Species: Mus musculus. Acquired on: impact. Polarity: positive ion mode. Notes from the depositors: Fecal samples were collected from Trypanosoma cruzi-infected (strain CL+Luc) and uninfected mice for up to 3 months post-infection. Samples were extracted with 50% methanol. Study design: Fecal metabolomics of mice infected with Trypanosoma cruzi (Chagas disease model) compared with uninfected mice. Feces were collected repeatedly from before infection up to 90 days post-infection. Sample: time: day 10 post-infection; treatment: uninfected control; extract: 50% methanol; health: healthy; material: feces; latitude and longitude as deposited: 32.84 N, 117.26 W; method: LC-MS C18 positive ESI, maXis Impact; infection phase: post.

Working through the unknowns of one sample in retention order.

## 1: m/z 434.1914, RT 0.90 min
[127.0911,138];[169.1017,392] [C13H13+];[201.0732,337];[235.0606,65] [C10H9N3O4+•];[240.1725,66] [C12H22N3O2+];[257.1993,75] [C12H25N4O2+];[272.1454,78] [C12H22N3O2S+];[289.1725,73];[306.1341,110];[323.1594,147] [C12H27N4O2S2+];[374.1703,88] [C15H28N5O2S2+ (C2H4O2 lost)];[392.1817,223] [C15H30N5O3S2+ (C2H2O lost)];[416.1808,138] [C17H30N5O3S2+ (H2O lost)];[434.1914,999] [C17H32N5O4S2+ (precursor)]
C17H32N5O4S2+; most likely C17H31N5O4S2 as [M+H]+. No structure assigned. A better scan would help confirm this.

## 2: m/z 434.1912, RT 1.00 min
[127.0916,186];[159.0635,91];[169.1013,469] [C13H13+];[201.0735,380] [C13H13S+];[240.1733,88];[257.2006,102];[272.1457,88];[289.1714,71] [C12H25N4O2S+];[306.1324,75] [C12H24N3O2S2+];[323.1593,167] [C12H27N4O2S2+];[374.1703,68] [C15H28N5O2S2+ (C2H4O2 lost)];[392.1794,200] [C15H30N5O3S2+ (C2H2O lost)];[416.1804,95] [C17H30N5O3S2+ (H2O lost)];[434.1913,999] [C17H32N5O4S2+ (precursor)]
C17H32N5O4S2+; most likely C17H31N5O4S2 as [M+H]+. No structure assigned. Class: Carboxylic acids and derivatives.

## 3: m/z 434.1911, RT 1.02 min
[127.0916,179];[159.0632,94];[169.1014,521] [C13H13+];[183.1180,75] [C14H15+];[201.0733,354] [C13H13S+];[240.1737,94];[257.2011,104];[272.1465,96];[289.1728,94];[306.1329,92] [C12H24N3O2S2+];[323.1589,184] [C12H27N4O2S2+];[392.1808,192] [C15H30N5O3S2+ (C2H2O lost)];[416.1806,91] [C17H30N5O3S2+ (H2O lost)];[434.1912,999] [C17H32N5O4S2+ (precursor)]
C17H32N5O4S2+; most likely C17H31N5O4S2 as [M+H]+. No structure assigned.

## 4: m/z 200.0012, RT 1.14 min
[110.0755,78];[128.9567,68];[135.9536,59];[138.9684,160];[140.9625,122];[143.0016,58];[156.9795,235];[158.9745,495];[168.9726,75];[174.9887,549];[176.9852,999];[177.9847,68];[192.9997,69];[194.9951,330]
Reads as inorganic or metal-containing ion.

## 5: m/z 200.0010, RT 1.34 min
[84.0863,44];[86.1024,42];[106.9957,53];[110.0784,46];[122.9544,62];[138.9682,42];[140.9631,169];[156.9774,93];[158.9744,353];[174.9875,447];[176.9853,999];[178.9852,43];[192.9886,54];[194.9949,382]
Reads as inorganic or metal-containing ion.

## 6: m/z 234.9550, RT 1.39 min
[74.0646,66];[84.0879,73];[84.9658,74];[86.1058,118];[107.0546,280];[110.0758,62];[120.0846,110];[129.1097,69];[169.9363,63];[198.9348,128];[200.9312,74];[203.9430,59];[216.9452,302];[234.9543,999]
Reads as inorganic or metal-containing ion.

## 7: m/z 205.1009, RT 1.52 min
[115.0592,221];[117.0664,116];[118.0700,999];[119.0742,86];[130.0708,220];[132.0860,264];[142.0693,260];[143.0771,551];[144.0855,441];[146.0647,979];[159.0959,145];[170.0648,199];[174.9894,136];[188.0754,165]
C11H13N2O2+; most likely C11H12N2O2 as [M+H]+. No structure assigned. Some main peaks are unassigned, so the spectrum may be mixed.

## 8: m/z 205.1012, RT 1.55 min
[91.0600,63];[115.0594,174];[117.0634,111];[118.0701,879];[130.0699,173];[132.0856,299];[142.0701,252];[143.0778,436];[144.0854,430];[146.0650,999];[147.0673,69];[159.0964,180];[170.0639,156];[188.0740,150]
C11H13N2O2+; most likely C11H12N2O2 as [M+H]+. No structure assigned. Some main peaks are unassigned, so the spectrum may be mixed.
